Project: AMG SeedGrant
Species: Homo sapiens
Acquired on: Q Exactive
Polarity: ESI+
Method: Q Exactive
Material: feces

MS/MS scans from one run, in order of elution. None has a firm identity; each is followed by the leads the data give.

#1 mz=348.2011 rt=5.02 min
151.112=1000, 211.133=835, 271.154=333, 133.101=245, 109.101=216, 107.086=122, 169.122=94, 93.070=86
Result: Small ions: 109.101 C8H13+, 107.086 C8H11+, 93.070 C7H9+.

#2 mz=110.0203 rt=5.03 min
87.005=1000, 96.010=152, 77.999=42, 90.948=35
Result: Likely magnesium adduct ion: MgC2H4N3O+. Confidence 0.92.

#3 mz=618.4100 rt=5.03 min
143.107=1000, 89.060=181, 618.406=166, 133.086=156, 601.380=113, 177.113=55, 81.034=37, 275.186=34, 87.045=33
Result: Small ions: 89.060 C4H9O2+. Possible markers: 89.060 (polyethylene glycol unit).

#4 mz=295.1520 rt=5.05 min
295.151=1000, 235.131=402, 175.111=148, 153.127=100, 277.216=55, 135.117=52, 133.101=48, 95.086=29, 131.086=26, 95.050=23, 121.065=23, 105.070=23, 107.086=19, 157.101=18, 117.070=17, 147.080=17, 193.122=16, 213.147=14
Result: Small ions: 135.117 C10H15+, 131.086 C10H11+, 105.070 C8H9+, 95.086 C7H11+, 95.050 C6H7O+.

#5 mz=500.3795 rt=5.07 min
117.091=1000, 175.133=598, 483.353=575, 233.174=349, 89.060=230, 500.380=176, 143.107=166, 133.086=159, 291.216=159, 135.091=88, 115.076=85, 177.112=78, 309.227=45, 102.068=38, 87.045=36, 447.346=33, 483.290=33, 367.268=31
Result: Small ions: 115.076 C6H11O2+, 89.060 C4H9O2+. Possible markers: 89.060 (polyethylene glycol unit).

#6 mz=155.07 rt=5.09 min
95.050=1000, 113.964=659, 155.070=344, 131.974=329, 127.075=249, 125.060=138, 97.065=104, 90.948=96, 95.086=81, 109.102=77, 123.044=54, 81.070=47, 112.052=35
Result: Small ions: 97.065 C6H9O+, 95.086 C7H11+, 95.050 C6H7O+.

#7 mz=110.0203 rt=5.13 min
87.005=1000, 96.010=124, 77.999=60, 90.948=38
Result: Likely magnesium adduct ion: MgC2H4N3O+. Confidence 0.92.

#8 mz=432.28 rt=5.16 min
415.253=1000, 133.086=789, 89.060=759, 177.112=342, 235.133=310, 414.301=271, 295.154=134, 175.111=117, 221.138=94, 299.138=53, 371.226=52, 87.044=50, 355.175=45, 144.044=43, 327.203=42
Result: Small ions: 89.060 C4H9O2+. Possible markers: 89.060 (polyethylene glycol unit).

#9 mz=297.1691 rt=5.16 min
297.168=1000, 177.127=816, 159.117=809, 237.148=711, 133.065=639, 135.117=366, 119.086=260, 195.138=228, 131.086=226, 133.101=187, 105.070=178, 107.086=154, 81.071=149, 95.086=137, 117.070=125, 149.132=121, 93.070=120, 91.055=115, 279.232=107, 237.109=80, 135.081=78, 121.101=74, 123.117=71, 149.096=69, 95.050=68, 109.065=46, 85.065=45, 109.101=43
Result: Small ions: 159.117 C12H15+, 149.132 C11H17+, 135.117 C10H15+, 131.086 C10H11+, 123.117 C9H15+, 121.101 C9H13+, 119.086 C9H11+, 117.070 C9H9+, 109.101 C8H13+, 109.065 C7H9O+, 107.086 C8H11+, 105.070 C8H9+, 95.086 C7H11+, 95.050 C6H7O+, 93.070 C7H9+, 91.055 C7H7+, 85.065 C5H9O+, 81.071 C6H9+.

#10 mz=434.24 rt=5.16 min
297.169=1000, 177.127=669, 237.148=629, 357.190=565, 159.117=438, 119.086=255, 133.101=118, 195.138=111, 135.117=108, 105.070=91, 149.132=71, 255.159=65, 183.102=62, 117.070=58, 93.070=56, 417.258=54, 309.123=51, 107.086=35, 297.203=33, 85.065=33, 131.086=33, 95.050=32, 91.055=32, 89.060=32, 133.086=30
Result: Small ions: 159.117 C12H15+, 149.132 C11H17+, 135.117 C10H15+, 119.086 C9H11+, 117.070 C9H9+, 105.070 C8H9+, 93.070 C7H9+.

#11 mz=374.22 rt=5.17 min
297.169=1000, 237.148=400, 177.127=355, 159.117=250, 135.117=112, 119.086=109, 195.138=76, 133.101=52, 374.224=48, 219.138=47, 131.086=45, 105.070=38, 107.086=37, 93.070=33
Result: Small ions: 159.117 C12H15+, 135.117 C10H15+, 119.086 C9H11+.

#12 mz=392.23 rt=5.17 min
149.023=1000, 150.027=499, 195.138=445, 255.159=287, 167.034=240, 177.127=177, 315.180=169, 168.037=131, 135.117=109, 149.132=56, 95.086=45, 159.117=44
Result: Small ions: 149.132 C11H17+, 135.117 C10H15+.

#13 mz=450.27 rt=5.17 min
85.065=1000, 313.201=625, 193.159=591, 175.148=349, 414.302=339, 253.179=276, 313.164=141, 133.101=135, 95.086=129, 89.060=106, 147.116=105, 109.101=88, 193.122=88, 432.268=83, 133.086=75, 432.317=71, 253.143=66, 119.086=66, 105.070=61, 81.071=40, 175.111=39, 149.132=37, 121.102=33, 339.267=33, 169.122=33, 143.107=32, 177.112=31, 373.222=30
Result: Small ions: 147.116 C11H15+, 119.086 C9H11+, 109.101 C8H13+, 105.070 C8H9+, 95.086 C7H11+, 89.060 C4H9O2+, 85.065 C5H9O+.

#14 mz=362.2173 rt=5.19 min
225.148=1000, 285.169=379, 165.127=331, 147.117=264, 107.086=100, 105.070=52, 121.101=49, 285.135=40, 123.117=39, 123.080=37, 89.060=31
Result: Small ions: 147.117 C11H15+, 107.086 C8H11+, 105.070 C8H9+.

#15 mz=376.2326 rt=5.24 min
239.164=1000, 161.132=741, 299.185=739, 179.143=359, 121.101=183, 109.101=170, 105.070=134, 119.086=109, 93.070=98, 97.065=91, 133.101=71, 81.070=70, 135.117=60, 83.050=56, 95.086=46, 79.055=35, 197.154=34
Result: Small ions: 161.132 C12H17+, 135.117 C10H15+, 121.101 C9H13+, 119.086 C9H11+, 109.101 C8H13+, 105.070 C8H9+, 97.065 C6H9O+, 93.070 C7H9+, 83.050 C5H7O+, 81.070 C6H9+.

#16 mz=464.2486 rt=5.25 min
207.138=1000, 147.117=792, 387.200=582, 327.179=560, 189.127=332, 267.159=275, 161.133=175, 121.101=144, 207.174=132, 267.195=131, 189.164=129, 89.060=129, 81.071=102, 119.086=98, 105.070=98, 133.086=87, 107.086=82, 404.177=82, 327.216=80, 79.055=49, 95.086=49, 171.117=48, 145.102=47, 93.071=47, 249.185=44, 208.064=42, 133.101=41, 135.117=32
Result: Small ions: 161.133 C12H17+, 147.117 C11H15+, 121.101 C9H13+, 119.086 C9H11+, 107.086 C8H11+, 105.070 C8H9+, 89.060 C4H9O2+, 81.071 C6H9+.

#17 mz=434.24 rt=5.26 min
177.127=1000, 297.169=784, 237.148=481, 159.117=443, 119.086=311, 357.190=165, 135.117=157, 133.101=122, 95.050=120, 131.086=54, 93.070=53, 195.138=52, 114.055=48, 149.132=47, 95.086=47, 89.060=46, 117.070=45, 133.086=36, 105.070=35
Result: Small ions: 159.117 C12H15+, 135.117 C10H15+, 131.086 C10H11+, 119.086 C9H11+, 95.050 C6H7O+, 93.070 C7H9+.

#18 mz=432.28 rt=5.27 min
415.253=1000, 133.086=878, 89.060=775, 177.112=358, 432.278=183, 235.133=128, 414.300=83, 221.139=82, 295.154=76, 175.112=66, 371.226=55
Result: Small ions: 89.060 C4H9O2+. Possible markers: 89.060 (polyethylene glycol unit).

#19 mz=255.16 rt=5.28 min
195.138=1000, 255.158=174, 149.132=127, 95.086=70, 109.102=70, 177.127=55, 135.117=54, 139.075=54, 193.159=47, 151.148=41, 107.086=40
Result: Small ions: 149.132 C11H17+, 135.117 C10H15+, 109.102 C8H13+, 95.086 C7H11+.
